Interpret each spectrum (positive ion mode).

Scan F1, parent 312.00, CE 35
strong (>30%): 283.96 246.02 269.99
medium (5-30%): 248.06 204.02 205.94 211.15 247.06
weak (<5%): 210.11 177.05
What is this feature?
Reads as inorganic or metal-containing ion. This scan alone may not settle the call. It comes off at 3365 s.

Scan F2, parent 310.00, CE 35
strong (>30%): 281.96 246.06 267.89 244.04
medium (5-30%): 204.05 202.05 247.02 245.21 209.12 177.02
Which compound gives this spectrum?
Reads as inorganic or metal-containing ion. This scan alone may not settle the call. It comes off at 3369 s.

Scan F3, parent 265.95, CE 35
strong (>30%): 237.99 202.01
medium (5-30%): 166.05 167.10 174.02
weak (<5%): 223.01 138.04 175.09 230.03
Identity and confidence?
Reads as inorganic or metal-containing ion. This scan alone may not settle the call. It comes off at 3365 s.

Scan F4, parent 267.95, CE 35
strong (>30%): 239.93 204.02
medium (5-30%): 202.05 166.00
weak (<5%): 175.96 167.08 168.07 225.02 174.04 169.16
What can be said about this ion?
Reads as inorganic or metal-containing ion. This scan alone may not settle the call. It comes off at 3368 s.

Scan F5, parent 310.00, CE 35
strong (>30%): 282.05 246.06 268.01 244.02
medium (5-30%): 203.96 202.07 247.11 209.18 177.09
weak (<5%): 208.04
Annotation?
Reads as inorganic or metal-containing ion. This scan alone may not settle the call. It comes off at 3354 s.

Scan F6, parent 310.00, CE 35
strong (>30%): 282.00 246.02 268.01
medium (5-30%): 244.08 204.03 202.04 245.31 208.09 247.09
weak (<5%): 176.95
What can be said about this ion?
Reads as inorganic or metal-containing ion. This scan alone may not settle the call. It comes off at 3361 s.

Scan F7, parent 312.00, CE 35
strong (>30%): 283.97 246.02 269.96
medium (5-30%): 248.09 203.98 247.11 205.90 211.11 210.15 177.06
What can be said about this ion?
Reads as inorganic or metal-containing ion. This scan alone may not settle the call. It comes off at 3363 s.

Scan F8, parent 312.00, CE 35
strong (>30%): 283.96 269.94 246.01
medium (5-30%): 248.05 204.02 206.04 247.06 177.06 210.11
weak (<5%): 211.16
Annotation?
Reads as inorganic or metal-containing ion. This scan alone may not settle the call. It comes off at 3354 s.

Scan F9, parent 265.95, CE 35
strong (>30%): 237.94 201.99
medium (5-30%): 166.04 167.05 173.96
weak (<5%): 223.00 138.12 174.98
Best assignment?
Reads as inorganic or metal-containing ion. This scan alone may not settle the call. It comes off at 3356 s.

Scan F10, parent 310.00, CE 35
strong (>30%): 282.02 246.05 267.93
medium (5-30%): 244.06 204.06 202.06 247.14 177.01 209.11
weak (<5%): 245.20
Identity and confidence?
Reads as inorganic or metal-containing ion. This scan alone may not settle the call. It comes off at 3363 s.

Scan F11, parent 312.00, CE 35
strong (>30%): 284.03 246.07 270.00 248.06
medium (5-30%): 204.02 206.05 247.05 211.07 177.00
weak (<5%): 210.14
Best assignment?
Reads as inorganic or metal-containing ion. This scan alone may not settle the call. It comes off at 3366 s.

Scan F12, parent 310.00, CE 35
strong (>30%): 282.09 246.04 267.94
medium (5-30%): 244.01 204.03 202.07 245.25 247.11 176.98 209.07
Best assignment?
Reads as inorganic or metal-containing ion. This scan alone may not settle the call. It comes off at 3367 s.

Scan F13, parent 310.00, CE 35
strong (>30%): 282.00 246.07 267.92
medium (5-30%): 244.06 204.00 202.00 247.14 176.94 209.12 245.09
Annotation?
Reads as inorganic or metal-containing ion. This scan alone may not settle the call. It comes off at 3366 s.

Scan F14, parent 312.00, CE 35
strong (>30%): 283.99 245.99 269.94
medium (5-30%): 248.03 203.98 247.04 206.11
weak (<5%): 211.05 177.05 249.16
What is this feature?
Reads as inorganic or metal-containing ion. This scan alone may not settle the call. It comes off at 3357 s.

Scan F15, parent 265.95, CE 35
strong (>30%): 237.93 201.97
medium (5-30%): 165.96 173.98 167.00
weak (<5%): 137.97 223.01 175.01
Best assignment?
Reads as inorganic or metal-containing ion. It comes off at 3367 s.

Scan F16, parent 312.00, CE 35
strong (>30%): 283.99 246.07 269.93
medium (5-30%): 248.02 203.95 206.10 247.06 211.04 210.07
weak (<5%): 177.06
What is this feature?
Reads as metal adduct ion. This scan alone may not settle the call. It comes off at 3352 s.

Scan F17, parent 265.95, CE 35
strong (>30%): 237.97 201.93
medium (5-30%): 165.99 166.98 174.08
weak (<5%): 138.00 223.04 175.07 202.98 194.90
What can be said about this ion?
Reads as inorganic or metal-containing ion. This scan alone may not settle the call. It comes off at 3357 s.

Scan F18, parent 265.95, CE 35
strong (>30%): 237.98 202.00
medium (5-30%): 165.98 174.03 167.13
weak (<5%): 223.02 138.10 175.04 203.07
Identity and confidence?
Reads as inorganic or metal-containing ion. This scan alone may not settle the call. It comes off at 3361 s.

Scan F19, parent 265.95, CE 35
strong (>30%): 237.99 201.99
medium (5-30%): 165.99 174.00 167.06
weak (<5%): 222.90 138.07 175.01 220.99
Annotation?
Reads as inorganic or metal-containing ion. This scan alone may not settle the call. It comes off at 3353 s.

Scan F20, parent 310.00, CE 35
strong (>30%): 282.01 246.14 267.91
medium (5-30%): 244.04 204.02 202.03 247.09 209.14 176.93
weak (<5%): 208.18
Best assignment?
Reads as inorganic or metal-containing ion. This scan alone may not settle the call. It comes off at 3357 s.

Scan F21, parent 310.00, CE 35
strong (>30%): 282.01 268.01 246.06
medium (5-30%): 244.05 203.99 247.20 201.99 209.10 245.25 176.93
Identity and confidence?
Reads as inorganic or metal-containing ion. This scan alone may not settle the call. It comes off at 3358 s.

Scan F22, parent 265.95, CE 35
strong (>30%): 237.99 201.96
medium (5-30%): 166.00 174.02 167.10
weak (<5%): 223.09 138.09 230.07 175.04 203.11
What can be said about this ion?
Reads as inorganic or metal-containing ion. This scan alone may not settle the call. It comes off at 3359 s.

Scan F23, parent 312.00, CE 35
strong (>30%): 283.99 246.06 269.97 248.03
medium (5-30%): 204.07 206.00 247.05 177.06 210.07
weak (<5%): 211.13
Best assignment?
Reads as inorganic or metal-containing ion. This scan alone may not settle the call. It comes off at 3356 s.

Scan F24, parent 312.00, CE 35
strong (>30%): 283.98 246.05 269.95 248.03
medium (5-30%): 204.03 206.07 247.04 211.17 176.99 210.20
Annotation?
Reads as inorganic or metal-containing ion. This scan alone may not settle the call. It comes off at 3368 s.

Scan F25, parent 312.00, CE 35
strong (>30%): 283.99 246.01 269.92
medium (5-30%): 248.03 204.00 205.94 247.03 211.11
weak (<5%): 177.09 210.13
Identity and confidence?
Reads as inorganic or metal-containing ion. This scan alone may not settle the call. It comes off at 3360 s.

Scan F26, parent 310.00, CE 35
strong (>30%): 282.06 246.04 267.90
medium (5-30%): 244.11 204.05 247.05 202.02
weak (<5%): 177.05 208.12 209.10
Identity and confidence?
Reads as inorganic or metal-containing ion. This scan alone may not settle the call. It comes off at 3364 s.

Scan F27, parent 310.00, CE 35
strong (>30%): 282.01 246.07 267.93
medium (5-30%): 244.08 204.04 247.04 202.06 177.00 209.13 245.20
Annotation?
Reads as inorganic or metal-containing ion. This scan alone may not settle the call. It comes off at 3360 s.

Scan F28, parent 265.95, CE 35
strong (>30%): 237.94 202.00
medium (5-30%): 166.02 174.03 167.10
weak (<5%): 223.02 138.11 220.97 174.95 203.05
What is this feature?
Reads as inorganic or metal-containing ion. This scan alone may not settle the call. It comes off at 3362 s.

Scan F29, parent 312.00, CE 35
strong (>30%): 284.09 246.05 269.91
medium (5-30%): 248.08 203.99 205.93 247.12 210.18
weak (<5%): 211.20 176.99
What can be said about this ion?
Reads as inorganic or metal-containing ion. This scan alone may not settle the call. It comes off at 3359 s.

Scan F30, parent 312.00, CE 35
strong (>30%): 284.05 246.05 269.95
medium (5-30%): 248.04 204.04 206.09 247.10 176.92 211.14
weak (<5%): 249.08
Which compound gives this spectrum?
Reads as inorganic or metal-containing ion. This scan alone may not settle the call. It comes off at 3362 s.

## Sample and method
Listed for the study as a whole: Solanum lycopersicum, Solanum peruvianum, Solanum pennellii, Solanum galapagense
Acquired on: LTQ-FT (Thermo Fisher Scientific)
This injection: cultivar: LA1777; organism: Solanum habrochaites; tissue: fruit
Project: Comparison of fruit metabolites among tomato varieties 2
